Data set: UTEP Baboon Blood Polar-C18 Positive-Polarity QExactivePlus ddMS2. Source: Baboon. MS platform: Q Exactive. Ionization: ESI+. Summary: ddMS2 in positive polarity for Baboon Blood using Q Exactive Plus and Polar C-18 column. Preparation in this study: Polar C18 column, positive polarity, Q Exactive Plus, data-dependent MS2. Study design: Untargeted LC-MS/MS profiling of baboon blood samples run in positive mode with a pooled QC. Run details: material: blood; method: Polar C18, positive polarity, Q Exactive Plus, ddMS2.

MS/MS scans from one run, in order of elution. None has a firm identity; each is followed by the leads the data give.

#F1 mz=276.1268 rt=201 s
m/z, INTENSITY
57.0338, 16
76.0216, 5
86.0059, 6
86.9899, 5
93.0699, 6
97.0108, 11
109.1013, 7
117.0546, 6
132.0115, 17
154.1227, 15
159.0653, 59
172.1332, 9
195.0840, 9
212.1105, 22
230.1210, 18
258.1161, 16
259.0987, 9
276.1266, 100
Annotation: Tentatively 2-(7-carboxyheptyl)-1,3-thiazolidine-4-carboxylic acid, O=C(O)CCCCCCCC1NC(C(=O)O)CS1 (C12H21NO4S, [M+H]+). Likely class: Carboxylic acids and derivatives.
Possible structures for C12H21NO4S [M+H]+ (probability): 2-(7-carboxyheptyl)-1,3-thiazolidine-4-carboxylic acid, O=C(O)CCCCCCCC1NC(C(=O)O)CS1 0.64; not listed 0.36
Peak formulas, by exact mass: 57.0338 C3H5O+; 76.0216 C2H6NS+; 86.0059 C3H4NS+; 86.9899 C3H3OS+; 93.0699 C7H9+; 97.0108 C5H5S+; 109.1013 C8H13+; 117.0546 C5H9O3+; 132.0115 C4H6NO2S+; 154.1227 C9H16NO+; 159.0653 C7H11O4+; 172.1332 C9H18NO2+; 195.0840 C11H15OS+; 212.1105 C11H18NOS+; 230.1210 C11H20NO2S+; 258.1161 C12H20NO3S+; 276.1266 precursor

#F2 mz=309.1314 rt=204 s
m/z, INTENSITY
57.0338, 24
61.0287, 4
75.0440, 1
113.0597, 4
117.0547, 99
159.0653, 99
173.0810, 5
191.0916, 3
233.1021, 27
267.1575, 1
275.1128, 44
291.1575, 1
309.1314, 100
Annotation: Tentatively C=C(C)C(=O)OCCOCCOCCOC(=O)C(=C)C (C14H22O6, [M+Na]+). Another ion of the same compound would help confirm this.
Peak formulas, by exact mass: 57.0338 C3H5O+; 117.0547 C5H9O3+; 159.0653 C7H11O4+; 173.0810 C8H13O4+; 233.1021 C10H17O6+; 309.1314 precursor

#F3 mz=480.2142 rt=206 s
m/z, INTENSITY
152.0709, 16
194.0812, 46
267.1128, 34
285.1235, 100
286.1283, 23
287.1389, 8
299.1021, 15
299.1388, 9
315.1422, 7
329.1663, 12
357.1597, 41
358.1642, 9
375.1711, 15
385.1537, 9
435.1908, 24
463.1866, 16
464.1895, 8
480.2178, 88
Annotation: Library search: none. Candidate ion formulas, none certain: C26H30N3O6+ 0.24. Neutral losses: NH3 to 463.1866. Fragments with one fitting formula: 152.0709 C8H10NO2+.

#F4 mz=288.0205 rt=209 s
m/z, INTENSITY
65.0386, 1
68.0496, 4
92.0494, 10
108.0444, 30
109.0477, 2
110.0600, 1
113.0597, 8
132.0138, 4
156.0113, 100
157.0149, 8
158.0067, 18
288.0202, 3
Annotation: Tentatively Cc1onc(NS(=O)(=O)c2ccc(N)cc2)c1Cl (C10H10ClN3O3S, [M+H]+).
Possible structures for C10H10ClN3O3S [M+H]+ (probability): Cc1onc(NS(=O)(=O)c2ccc(N)cc2)c1Cl 0.67; not listed 0.33
Peak formulas, by exact mass: 68.0496 C4H6N+; 92.0494 C6H6N+; 108.0444 C6H6NO+; 113.0597 C6H9O2+; 156.0113 C6H6NO2S+; 288.0202 precursor

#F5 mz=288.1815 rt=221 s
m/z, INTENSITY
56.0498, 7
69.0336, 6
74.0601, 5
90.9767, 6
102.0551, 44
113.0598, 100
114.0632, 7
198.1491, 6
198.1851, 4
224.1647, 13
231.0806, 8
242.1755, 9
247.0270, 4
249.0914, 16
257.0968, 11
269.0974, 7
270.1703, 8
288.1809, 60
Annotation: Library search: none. Candidate ion formulas, none certain: C14H26NO5+ 0.74. If right, neutral C14H25NO5, [M+H]+. Assuming C14H26NO5+: fragment formulas: 270.1703 C14H24NO4+, 242.1755 C13H24NO3+, 224.1647 C13H22NO2+, 198.1851 C12H24NO+, 198.1491 C11H20NO2+, 113.0598 C6H9O2+, 102.0551 C4H8NO2+, 74.0601 C3H8NO+, 69.0336 C4H5O+, 56.0498 C3H6N+. Neutral losses: CH2O2 + H2O to 224.1647.

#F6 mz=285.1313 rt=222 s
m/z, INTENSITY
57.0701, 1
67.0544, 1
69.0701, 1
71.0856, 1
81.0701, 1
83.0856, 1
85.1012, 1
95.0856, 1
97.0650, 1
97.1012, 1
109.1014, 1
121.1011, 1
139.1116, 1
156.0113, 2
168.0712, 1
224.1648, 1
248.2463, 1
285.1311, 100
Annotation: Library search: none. No formula scored well. Fragments with one fitting formula: 139.1116 C9H15O+, 121.1011 C9H13+, 109.1014 C8H13+, 97.1012 C7H13+, 97.0650 C6H9O+, 95.0856 C7H11+, 85.1012 C6H13+, 83.0856 C6H11+, 81.0701 C6H9+, 71.0856 C5H11+, 69.0701 C5H9+, 67.0544 C5H7+, 57.0701 C4H9+.

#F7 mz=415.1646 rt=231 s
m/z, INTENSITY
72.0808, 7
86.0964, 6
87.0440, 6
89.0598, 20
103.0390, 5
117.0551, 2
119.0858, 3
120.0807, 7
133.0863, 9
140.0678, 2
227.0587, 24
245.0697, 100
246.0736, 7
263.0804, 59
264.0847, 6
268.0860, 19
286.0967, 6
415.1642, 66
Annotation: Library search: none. No formula scored well. Fragments with one fitting formula: 133.0863 C6H13O3+, 120.0807 C8H10N+, 103.0390 C4H7O3+, 89.0598 C4H9O2+, 87.0440 C4H7O2+, 86.0964 C5H12N+, 72.0808 C4H10N+. Commonly read as 89.0598 (polyethylene glycol unit), though other structures fit.

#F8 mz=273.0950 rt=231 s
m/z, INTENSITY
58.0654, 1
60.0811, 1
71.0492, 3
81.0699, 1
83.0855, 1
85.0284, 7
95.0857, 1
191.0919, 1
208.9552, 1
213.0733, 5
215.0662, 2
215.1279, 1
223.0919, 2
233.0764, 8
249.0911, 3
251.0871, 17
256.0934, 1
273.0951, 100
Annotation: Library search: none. No formula scored well. Neutral losses: C2H4O2 to 213.0733. Fragments with one fitting formula: 85.0284 C4H5O2+, 71.0492 C4H7O+, 60.0811 C3H10N+. Commonly read as 85.0284 (the acylcarnitine marker), though other structures fit.

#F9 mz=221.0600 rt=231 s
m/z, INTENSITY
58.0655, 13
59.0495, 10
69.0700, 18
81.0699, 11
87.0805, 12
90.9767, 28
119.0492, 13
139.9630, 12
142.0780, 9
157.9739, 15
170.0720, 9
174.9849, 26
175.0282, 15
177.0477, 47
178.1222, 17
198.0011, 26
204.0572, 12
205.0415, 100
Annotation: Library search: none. No formula scored well. Fragments with one fitting formula: 87.0805 C5H11O+, 81.0699 C6H9+, 69.0700 C5H9+, 59.0495 C3H7O+, 58.0655 C3H8N+.

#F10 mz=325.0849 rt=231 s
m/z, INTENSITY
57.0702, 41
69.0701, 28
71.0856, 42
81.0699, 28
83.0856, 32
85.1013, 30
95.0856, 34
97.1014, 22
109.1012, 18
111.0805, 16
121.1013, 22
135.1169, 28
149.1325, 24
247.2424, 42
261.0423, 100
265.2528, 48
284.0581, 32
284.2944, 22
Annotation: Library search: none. No formula scored well. Fragments with one fitting formula: 149.1325 C11H17+, 135.1169 C10H15+, 121.1013 C9H13+, 111.0805 C7H11O+, 109.1012 C8H13+, 97.1014 C7H13+, 95.0856 C7H11+, 85.1013 C6H13+, 83.0856 C6H11+, 81.0699 C6H9+, 71.0856 C5H11+, 69.0701 C5H9+, 57.0702 C4H9+.

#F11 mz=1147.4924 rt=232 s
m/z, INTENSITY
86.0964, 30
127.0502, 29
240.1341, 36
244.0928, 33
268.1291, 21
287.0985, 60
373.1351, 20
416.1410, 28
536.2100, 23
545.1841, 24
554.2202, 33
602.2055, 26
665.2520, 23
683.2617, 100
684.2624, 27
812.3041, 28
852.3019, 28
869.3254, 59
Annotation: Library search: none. No formula scored well. Fragments with one fitting formula: 127.0502 C5H7N2O2+, 86.0964 C5H12N+. Commonly read as 86.0964 (leucine or isoleucine immonium), though other structures fit.

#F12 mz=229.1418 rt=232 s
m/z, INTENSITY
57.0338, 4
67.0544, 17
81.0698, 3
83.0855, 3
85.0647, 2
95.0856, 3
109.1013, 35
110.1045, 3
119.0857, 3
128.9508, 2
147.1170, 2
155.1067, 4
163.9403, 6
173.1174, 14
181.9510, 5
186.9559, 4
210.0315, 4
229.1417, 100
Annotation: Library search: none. No formula scored well. Fragments with one fitting formula: 173.1174 C9H17O3+, 155.1067 C9H15O2+, 109.1013 C8H13+, 95.0856 C7H11+, 85.0647 C5H9O+, 83.0855 C6H11+, 81.0698 C6H9+, 67.0544 C5H7+, 57.0338 C3H5O+.

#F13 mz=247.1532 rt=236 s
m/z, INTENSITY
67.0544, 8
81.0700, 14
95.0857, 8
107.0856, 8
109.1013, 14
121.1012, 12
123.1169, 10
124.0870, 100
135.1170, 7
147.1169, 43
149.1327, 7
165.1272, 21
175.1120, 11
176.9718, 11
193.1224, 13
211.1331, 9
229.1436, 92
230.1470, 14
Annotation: The ion is C12H23O5+.
Peak formulas, by exact mass: 67.0544 C5H7+; 81.0700 C6H9+; 95.0857 C7H11+; 107.0856 C8H11+; 109.1013 C8H13+; 121.1012 C9H13+; 123.1169 C9H15+; 135.1170 C10H15+; 147.1169 C11H15+; 149.1327 C11H17+; 165.1272 C11H17O+; 175.1120 C12H15O+; 193.1224 C12H17O2+; 211.1331 C12H19O3+; 229.1436 C12H21O4+

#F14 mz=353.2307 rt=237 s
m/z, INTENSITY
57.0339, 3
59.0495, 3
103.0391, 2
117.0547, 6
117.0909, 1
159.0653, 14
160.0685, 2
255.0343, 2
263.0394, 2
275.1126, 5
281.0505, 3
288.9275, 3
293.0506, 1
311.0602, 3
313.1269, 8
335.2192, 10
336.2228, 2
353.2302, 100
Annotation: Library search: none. No formula scored well. Neutral losses: H2O to 335.2192. Fragments with one fitting formula: 159.0653 C7H11O4+, 117.0909 C6H13O2+, 117.0547 C5H9O3+, 103.0391 C4H7O3+, 59.0495 C3H7O+, 57.0339 C3H5O+.

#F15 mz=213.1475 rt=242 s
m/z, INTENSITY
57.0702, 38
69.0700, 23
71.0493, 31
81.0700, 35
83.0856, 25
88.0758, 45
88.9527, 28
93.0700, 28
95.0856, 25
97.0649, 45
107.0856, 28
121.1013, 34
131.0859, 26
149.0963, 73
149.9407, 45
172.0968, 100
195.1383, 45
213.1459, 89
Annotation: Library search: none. No formula scored well. Fragments with one fitting formula: 121.1013 C9H13+, 107.0856 C8H11+, 97.0649 C6H9O+, 95.0856 C7H11+, 93.0700 C7H9+, 83.0856 C6H11+, 81.0700 C6H9+, 71.0493 C4H7O+, 69.0700 C5H9+, 57.0702 C4H9+.

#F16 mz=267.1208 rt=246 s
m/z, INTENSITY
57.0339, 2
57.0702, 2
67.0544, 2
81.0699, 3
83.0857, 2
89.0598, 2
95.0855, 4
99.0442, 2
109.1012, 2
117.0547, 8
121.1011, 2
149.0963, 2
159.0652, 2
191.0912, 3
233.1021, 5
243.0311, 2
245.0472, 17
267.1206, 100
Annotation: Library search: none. No formula scored well. Fragments with one fitting formula: 121.1011 C9H13+, 117.0547 C5H9O3+, 109.1012 C8H13+, 99.0442 C5H7O2+, 95.0855 C7H11+, 89.0598 C4H9O2+, 83.0857 C6H11+, 81.0699 C6H9+, 67.0544 C5H7+, 57.0702 C4H9+, 57.0339 C3H5O+.

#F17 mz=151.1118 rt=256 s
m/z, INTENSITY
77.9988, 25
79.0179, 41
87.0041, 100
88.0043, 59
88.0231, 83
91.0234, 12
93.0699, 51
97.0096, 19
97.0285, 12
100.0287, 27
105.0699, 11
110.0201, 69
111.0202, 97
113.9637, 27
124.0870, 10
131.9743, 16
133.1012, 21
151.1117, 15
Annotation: Best ion formula, uncertain: C10H15O+. Possibly formed in the source. Some main peaks are unassigned, so the spectrum may be mixed.

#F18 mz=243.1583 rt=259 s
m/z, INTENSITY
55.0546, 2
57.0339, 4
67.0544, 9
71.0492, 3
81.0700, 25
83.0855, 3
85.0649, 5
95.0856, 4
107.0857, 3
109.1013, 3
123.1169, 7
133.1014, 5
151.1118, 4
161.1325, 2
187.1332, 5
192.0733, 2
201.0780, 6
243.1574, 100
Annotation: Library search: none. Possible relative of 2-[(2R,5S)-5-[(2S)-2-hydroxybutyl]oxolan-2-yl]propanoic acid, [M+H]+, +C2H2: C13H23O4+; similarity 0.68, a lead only. Candidate ion formulas, none certain: C13H23O4+ 0.82. If right, neutral C13H22O4, [M+H]+. Assuming C13H23O4+: fragment formulas: 187.1332 C10H19O3+, 161.1325 C12H17+, 151.1118 C10H15O+, 133.1014 C10H13+, 123.1169 C9H15+, 109.1013 C8H13+, 107.0857 C8H11+, 95.0856 C7H11+, 85.0649 C5H9O+, 83.0855 C6H11+, 81.0700 C6H9+, 71.0492 C4H7O+, 67.0544 C5H7+, 57.0339 C3H5O+, 55.0546 C4H7+.

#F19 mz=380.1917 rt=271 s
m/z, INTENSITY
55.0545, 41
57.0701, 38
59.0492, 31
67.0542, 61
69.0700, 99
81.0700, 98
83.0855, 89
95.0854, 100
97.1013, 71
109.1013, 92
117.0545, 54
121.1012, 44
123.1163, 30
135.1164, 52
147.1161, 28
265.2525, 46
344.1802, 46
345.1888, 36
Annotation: Best ion formula, uncertain: C16H30NO9+.
Peak formulas, by exact mass: 55.0545 C4H7+; 57.0701 C4H9+; 59.0492 C3H7O+; 67.0542 C5H7+; 69.0700 C5H9+; 81.0700 C6H9+; 83.0855 C6H11+; 95.0854 C7H11+; 97.1013 C7H13+; 109.1013 C8H13+; 117.0545 C5H9O3+; 121.1012 C9H13+; 123.1163 C9H15+; 135.1164 C10H15+; 147.1161 C11H15+

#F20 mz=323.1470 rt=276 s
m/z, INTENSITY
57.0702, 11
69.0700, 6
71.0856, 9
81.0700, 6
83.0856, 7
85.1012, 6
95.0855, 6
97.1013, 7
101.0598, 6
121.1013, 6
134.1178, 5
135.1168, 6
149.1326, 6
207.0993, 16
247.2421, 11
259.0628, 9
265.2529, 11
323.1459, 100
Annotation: Best ion formula, uncertain: C15H24NaO6+. Another ion of the same compound would help confirm this.
Peak formulas, by exact mass: 57.0702 C4H9+; 69.0700 C5H9+; 71.0856 C5H11+; 81.0700 C6H9+; 83.0856 C6H11+; 85.1012 C6H13+; 95.0855 C7H11+; 97.1013 C7H13+; 101.0598 C5H9O2+; 121.1013 C9H13+; 135.1168 C10H15+; 149.1326 C11H17+; 207.0993 C10H16NaO3+; 323.1459 precursor

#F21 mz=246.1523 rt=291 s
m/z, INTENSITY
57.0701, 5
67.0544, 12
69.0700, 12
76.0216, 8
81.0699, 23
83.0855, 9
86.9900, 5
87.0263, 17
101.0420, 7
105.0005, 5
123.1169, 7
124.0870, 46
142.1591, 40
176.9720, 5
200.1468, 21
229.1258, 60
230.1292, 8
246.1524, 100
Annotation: Tentatively 2-octyl-1,3-thiazolidine-4-carboxylic acid, CCCCCCCCC1NC(C(=O)O)CS1 (C12H23NO2S, [M+H]+). Likely class: Carboxylic acids and derivatives.
Possible structures for C12H23NO2S [M+H]+ (probability): 2-octyl-1,3-thiazolidine-4-carboxylic acid, CCCCCCCCC1NC(C(=O)O)CS1 0.66; 2-heptyl-2-methyl-1,3-thiazolidine-4-carboxylic acid, CCCCCCCC1(C)NC(C(=O)O)CS1 0.03; not listed 0.31
Peak formulas, by exact mass: 57.0701 C4H9+; 67.0544 C5H7+; 69.0700 C5H9+; 76.0216 C2H6NS+; 81.0699 C6H9+; 83.0855 C6H11+; 86.9900 C3H3OS+; 87.0263 C4H7S+; 101.0420 C5H9S+; 105.0005 C3H5O2S+; 123.1169 C9H15+; 142.1591 C9H20N+; 200.1468 C11H22NS+; 229.1258 C12H21O2S+; 246.1524 precursor

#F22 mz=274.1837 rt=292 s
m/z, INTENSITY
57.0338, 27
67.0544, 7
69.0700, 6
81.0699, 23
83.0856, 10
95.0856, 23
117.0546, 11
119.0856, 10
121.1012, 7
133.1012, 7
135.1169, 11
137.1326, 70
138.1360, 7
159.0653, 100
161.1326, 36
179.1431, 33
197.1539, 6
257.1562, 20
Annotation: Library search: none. No formula scored well. Neutral losses: NH3 to 257.1562. Fragments with one fitting formula: 137.1326 C10H17+, 95.0856 C7H11+, 83.0856 C6H11+, 81.0699 C6H9+, 69.0700 C5H9+, 67.0544 C5H7+, 57.0338 C3H5O+.

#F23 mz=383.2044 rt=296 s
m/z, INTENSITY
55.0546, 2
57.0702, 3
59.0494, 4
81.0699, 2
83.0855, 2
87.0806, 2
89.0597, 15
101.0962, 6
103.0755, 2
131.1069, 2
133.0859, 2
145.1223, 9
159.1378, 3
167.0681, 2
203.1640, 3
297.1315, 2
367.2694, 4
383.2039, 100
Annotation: Best ion formula, uncertain: C18H32NaO7+. This spectrum alone may not be enough to confirm it.
Possible structures for C18H32O7 [M+Na]+ (probability): Tributyl citrate, CCCCOC(=O)CC(O)(CC(=O)OCCCC)C(=O)OCCCC 0.26; tris(2-methylpropyl) 2-hydroxypropane-1,2,3-tricarboxylate, CC(C)COC(=O)CC(O)(CC(=O)OCC(C)C)C(=O)OCC(C)C 0.04; dibutyl 2-(1-butylperoxyethenyl)-2-hydroxybutanedioate, C=C(OOCCCC)C(O)(CC(=O)OCCCC)C(=O)OCCCC 0.04; not listed 0.66
Peak formulas, by exact mass: 55.0546 C4H7+; 57.0702 C4H9+; 59.0494 C3H7O+; 81.0699 C6H9+; 83.0855 C6H11+; 87.0806 C5H11O+; 89.0597 C4H9O2+; 101.0962 C6H13O+; 103.0755 C5H11O2+; 131.1069 C7H15O2+; 133.0859 C6H13O3+; 145.1223 C8H17O2+; 159.1378 C9H19O2+; 167.0681 C7H12NaO3+; 203.1640 C11H23O3+; 297.1315 C13H22NaO6+; 383.2039 precursor

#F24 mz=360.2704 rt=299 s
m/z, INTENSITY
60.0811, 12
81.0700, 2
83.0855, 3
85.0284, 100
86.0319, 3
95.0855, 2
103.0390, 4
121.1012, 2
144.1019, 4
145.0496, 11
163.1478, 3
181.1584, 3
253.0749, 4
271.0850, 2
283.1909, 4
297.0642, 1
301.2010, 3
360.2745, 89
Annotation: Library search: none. No formula scored well. Fragments with one fitting formula: 85.0284 C4H5O2+, 60.0811 C3H10N+. Commonly read as 85.0284 (the acylcarnitine marker), though other structures fit.

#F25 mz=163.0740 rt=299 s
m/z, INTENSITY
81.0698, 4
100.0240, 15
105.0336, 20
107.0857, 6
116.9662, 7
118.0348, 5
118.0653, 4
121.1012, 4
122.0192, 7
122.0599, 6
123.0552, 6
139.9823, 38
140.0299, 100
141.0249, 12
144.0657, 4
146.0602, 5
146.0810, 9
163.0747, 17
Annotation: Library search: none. No formula scored well. Fragments with one fitting formula: 123.0552 C6H7N2O+, 122.0599 C7H8NO+, 107.0857 C8H11+.
